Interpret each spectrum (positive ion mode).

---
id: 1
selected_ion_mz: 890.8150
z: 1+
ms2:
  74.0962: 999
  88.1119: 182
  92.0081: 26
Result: Best ion formula, uncertain: C56H108NO6+. Likely class: Glycerolipids. Retention 1503 s. Collision energy 30.

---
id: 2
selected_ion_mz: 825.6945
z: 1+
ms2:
  74.0962: 400
  81.0697: 166  # C6H9+
  83.0851: 162  # C6H11+
  95.0850: 227  # C7H11+
  97.1011: 154  # C7H13+
  547.4700: 142
  549.4846: 261
  569.4492: 250
  571.4672: 330  # C35H64NaO4+
  825.6940: 999  # precursor
Result: The ion is C51H94NaO6+. Likely class: Glycerolipids. Retention 1495 s. Collision energy 30.

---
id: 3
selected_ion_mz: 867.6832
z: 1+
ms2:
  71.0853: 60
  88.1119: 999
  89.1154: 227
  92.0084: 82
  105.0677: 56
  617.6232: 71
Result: The ion is C53H96KO6+. This ion alone may not settle the call. Much of the strong signal is not assigned to this ion. Retention 1494 s. Collision energy 30.

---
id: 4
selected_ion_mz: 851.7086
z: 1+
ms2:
  60.0808: 301
  67.0541: 132  # C5H7+
  69.0699: 131  # C5H9+
  74.0962: 551
  81.0696: 211  # C6H9+
  95.0854: 266  # C7H11+
  571.4666: 186  # C35H64NaO4+
  595.4672: 228  # C37H64NaO4+
  597.4777: 177
  851.7075: 999  # precursor
Result: Best ion formula, uncertain: C53H96NaO6+. This scan alone may not settle the call. Retention 1498 s. Collision energy 30.

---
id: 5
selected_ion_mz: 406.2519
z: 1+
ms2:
  66.8808: 8
  119.0852: 16  # C9H11+
  196.1122: 36  # C14H14N+
  294.7781: 12
  391.2210: 18
  406.2516: 999  # precursor
Result: Tentatively diAMS, CC(C)(c1ccccc1)c1ccc(Nc2ccc(C(C)(C)c3ccccc3)cc2)cc1 (C30H31N, [M+H]+). Retention 1491 s. Collision energy 30.
Candidates for C30H31N [M+H]+, with the chance of each: diAMS, CC(C)(c1ccccc1)c1ccc(Nc2ccc(C(C)(C)c3ccccc3)cc2)cc1: 0.68; 3-methyl-N,N-bis(4-methylphenyl)-4-(3-phenylpropyl)aniline, Cc1ccc(N(c2ccc(C)cc2)c2ccc(CCCc3ccccc3)c(C)c2)cc1: 0.05; not listed: 0.27

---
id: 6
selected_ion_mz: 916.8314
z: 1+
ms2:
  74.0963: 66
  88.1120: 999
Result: Best ion formula, uncertain: C58H110NO6+. Likely class: Glycerolipids. Retention 1497 s. Collision energy 30.

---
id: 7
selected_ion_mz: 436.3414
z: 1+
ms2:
  57.0698: 96  # C4H9+
  71.0854: 148  # C5H11+
  73.1030: 22
  92.0080: 79
  102.0373: 22
  149.0231: 999  # C8H5O3+
  167.0331: 154  # C8H7O4+
  270.1637: 24
  410.7120: 26
Result: C26H46NO4+; most likely C26H42O4 as [M+NH4]+. No structure assigned. Retention 1500 s. Collision energy 30.
Candidates for C26H42O4 [M+NH4]+, with the chance of each: Dinonyl phthalate, CCCCCCCCCOC(=O)c1ccccc1C(=O)OCCCCCCCCC: 0.11; Octyl decyl phthalate, CCCCCCCCCCOC(=O)c1ccccc1C(=O)OCCCCCCCC: 0.05; 1-O-heptyl 2-O-undecyl benzene-1,2-dicarboxylate, CCCCCCCCCCCOC(=O)c1ccccc1C(=O)OCCCCCCC: 0.04; bis(2-ethylheptyl) benzene-1,2-dicarboxylate, CCCCCC(CC)COC(=O)c1ccccc1C(=O)OCC(CC)CCCCC: 0.03; not listed: 0.77

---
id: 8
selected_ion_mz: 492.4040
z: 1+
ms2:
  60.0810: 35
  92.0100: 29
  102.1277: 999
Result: Best ion formula, uncertain: C30H54NO4+. Retention 1492 s. Collision energy 30.

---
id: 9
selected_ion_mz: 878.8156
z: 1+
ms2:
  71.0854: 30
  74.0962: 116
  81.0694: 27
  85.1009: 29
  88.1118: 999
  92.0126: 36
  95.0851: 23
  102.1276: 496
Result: Best ion formula, uncertain: C55H108NO6+. Likely class: Glycerolipids. Retention 1499 s. Collision energy 30.

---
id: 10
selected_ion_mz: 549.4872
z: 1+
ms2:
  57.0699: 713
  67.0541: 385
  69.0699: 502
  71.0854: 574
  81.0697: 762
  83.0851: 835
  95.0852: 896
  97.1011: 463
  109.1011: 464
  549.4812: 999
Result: Small ions: 109.1011 C8H13+, 97.1011 C7H13+, 95.0852 C7H11+, 83.0851 C6H11+, 81.0697 C6H9+, 71.0854 C5H11+, 69.0699 C5H9+, 67.0541 C5H7+, 57.0699 C4H9+. Retention 1501 s. Collision energy 30.

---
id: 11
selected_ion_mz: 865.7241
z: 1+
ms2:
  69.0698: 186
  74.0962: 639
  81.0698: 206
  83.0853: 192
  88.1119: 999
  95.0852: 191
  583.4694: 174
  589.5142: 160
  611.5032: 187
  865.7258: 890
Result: Best ion formula, uncertain: C54H98NaO6+. This scan alone may not settle the call. Retention 1499 s. Collision energy 30.

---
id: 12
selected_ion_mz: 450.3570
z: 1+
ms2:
  59.0606: 27
  60.0809: 999  # C3H10N+
  92.0115: 24
  149.0235: 80  # C8H5O3+
  155.0698: 24
  201.1125: 24
  240.8067: 23
  280.0374: 22
  290.1329: 22
  328.0749: 24
Result: The ion is C27H48NO4+. This scan alone may not settle the call. Retention 1502 s. Collision energy 30.

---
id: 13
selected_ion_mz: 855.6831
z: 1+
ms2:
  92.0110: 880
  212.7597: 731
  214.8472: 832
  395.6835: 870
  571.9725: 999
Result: The ion is C52H96KO6+. This ion alone may not settle the call. Much of the strong signal is not assigned to this ion. Retention 1503 s. Collision energy 30.

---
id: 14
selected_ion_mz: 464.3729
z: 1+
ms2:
  74.0962: 999  # C4H12N+
Result: Best ion formula, uncertain: C28H50NO4+. Likely class: Steroids and steroid derivatives. Retention 1504 s. Collision energy 30.

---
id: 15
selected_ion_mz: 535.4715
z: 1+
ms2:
  57.0699: 803  # C4H9+
  67.0541: 402  # C5H7+
  69.0696: 699  # C5H9+
  71.0854: 573  # C5H11+
  81.0697: 788  # C6H9+
  83.0855: 515  # C6H11+
  95.0854: 999  # C7H11+
  97.1011: 417  # C7H13+
  109.1010: 653  # C8H13+
  535.4705: 961  # precursor
Result: C34H63O4+; most likely C34H64O5 as [M+H-H2O]+. No structure assigned. Retention 1502 s. Collision energy 30.

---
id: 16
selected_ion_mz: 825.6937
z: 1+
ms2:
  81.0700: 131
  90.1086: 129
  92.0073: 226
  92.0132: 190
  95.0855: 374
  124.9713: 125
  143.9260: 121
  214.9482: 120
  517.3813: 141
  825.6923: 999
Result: Best ion formula, uncertain: C53H93O6+. This scan alone may not settle the call. Retention 1502 s. Collision energy 30.

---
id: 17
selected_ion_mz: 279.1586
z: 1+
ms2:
  57.0699: 49  # C4H9+
  71.0854: 56  # C5H11+
  149.0231: 999  # C8H5O3+
  167.0337: 34
Result: Tentatively MEHP, CCCCC(CC)COC(=O)c1ccccc1C(=O)O (C16H22O4, [M+H]+). Likely class: Benzene and substituted derivatives. Retention 1489 s. Collision energy 30.
Candidates for C16H22O4 [M+H]+, with the chance of each: MEHP, CCCCC(CC)COC(=O)c1ccccc1C(=O)O: 0.66; Octyl hydrogen phthalate, CCCCCCCCOC(=O)c1ccccc1C(=O)O: 0.04; not listed: 0.30

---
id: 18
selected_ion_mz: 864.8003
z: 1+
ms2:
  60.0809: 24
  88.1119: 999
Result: Best ion formula, uncertain: C54H106NO6+. Retention 1494 s. Collision energy 30.

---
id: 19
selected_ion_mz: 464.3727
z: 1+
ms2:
  74.0962: 999  # C4H12N+
Result: Best ion formula, uncertain: C28H50NO4+. Retention 1497 s. Collision energy 30.

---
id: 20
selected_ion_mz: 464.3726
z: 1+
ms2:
  74.0962: 999  # C4H12N+
Result: Best ion formula, uncertain: C28H50NO4+. Likely class: Steroids and steroid derivatives. Retention 1491 s. Collision energy 30.

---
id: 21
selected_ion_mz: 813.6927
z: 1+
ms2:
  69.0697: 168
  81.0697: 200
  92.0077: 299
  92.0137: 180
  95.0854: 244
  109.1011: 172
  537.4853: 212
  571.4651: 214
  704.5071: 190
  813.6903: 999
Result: Best ion formula, uncertain: C52H93O6+. This scan alone may not settle the call. Retention 1497 s. Collision energy 30.

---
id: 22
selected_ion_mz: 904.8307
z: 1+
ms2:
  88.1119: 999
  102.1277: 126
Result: Best ion formula, uncertain: C57H110NO6+. Likely class: Glycerolipids. Retention 1502 s. Collision energy 30.

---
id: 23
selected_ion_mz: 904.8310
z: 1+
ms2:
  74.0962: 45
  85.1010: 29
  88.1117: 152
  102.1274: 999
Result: Best ion formula, uncertain: C57H110NO6+. Retention 1494 s. Collision energy 30.

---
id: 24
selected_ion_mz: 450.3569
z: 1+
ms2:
  60.0809: 999  # C3H10N+
  86.0300: 22
  92.0117: 91
  108.8675: 21
  149.0232: 55  # C8H5O3+
  182.0927: 20
Result: The ion is C27H48NO4+. This scan alone may not settle the call. Retention 1495 s. Collision energy 30.

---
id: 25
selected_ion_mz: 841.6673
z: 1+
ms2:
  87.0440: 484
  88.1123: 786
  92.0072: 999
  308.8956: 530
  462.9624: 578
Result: The ion is C51H94KO6+. This ion alone may not settle the call. Much of the strong signal is not assigned to this ion. Retention 1496 s. Collision energy 30.

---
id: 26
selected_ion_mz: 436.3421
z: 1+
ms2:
  57.0701: 107  # C4H9+
  71.0856: 189  # C5H11+
  92.0070: 83
  92.0129: 94
  149.0226: 999  # C8H5O3+
  167.0340: 162  # C8H7O4+
  191.0711: 44
  196.2460: 44
  301.7423: 47
Result: C26H46NO4+; most likely C26H42O4 as [M+NH4]+. No structure assigned. Likely class: Benzene and substituted derivatives. Retention 1493 s. Collision energy 30.
Candidates for C26H42O4 [M+NH4]+, with the chance of each: Dinonyl phthalate, CCCCCCCCCOC(=O)c1ccccc1C(=O)OCCCCCCCCC: 0.11; Octyl decyl phthalate, CCCCCCCCCCOC(=O)c1ccccc1C(=O)OCCCCCCCC: 0.05; 1-O-heptyl 2-O-undecyl benzene-1,2-dicarboxylate, CCCCCCCCCCCOC(=O)c1ccccc1C(=O)OCCCCCCC: 0.04; bis(2-ethylheptyl) benzene-1,2-dicarboxylate, CCCCCC(CC)COC(=O)c1ccccc1C(=O)OCC(CC)CCCCC: 0.03; not listed: 0.77

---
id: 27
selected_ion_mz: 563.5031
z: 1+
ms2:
  57.0700: 409  # C4H9+
  69.0699: 416  # C5H9+
  71.0857: 350  # C5H11+
  81.0695: 791  # C6H9+
  83.0856: 676  # C6H11+
  95.0858: 666  # C7H11+
  97.1012: 418  # C7H13+
  109.1013: 528  # C8H13+
  121.1012: 448  # C9H13+
  563.5028: 999  # precursor
Result: Best ion formula, uncertain: C36H67O4+. Retention 1497 s. Collision energy 30.

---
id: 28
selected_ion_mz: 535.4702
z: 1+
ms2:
  57.0699: 969  # C4H9+
  69.0698: 655  # C5H9+
  71.0854: 733  # C5H11+
  81.0697: 694  # C6H9+
  83.0855: 561  # C6H11+
  85.1009: 490  # C6H13+
  95.0850: 958  # C7H11+
  109.1007: 521  # C8H13+
  121.1013: 545  # C9H13+
  535.4703: 999  # precursor
Result: C34H63O4+; most likely C34H64O5 as [M+H-H2O]+. No structure assigned. Likely class: Glycerolipids. Retention 1491 s. Collision energy 30.

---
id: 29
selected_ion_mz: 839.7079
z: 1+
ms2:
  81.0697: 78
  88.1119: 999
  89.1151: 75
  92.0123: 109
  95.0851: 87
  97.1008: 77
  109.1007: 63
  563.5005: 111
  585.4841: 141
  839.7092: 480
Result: Best ion formula, uncertain: C52H96NaO6+. This scan alone may not settle the call. Much of the strong signal is not assigned to this ion. Retention 1496 s. Collision energy 30.

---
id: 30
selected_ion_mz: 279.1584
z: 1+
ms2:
  57.0699: 59  # C4H9+
  71.0854: 56  # C5H11+
  149.0231: 999  # C8H5O3+
  167.0336: 37
Result: Tentatively MEHP, CCCCC(CC)COC(=O)c1ccccc1C(=O)O (C16H22O4, [M+H]+). Likely class: Benzene and substituted derivatives. Retention 1503 s. Collision energy 30.
Candidates for C16H22O4 [M+H]+, with the chance of each: MEHP, CCCCC(CC)COC(=O)c1ccccc1C(=O)O: 0.66; Octyl hydrogen phthalate, CCCCCCCCOC(=O)c1ccccc1C(=O)O: 0.04; not listed: 0.30

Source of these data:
Species: Mus musculus
Instrument: Thermo Q Exactive Orbitrap
Sample: dose: 100 uM; treatment: even-chain fatty acid mix (FA 16:0, FA 16:1(9Z)); material: differentiated adipocytes (cultured cells); time: 96 h; strain: 3T3-L1; genotype: wild type
Title: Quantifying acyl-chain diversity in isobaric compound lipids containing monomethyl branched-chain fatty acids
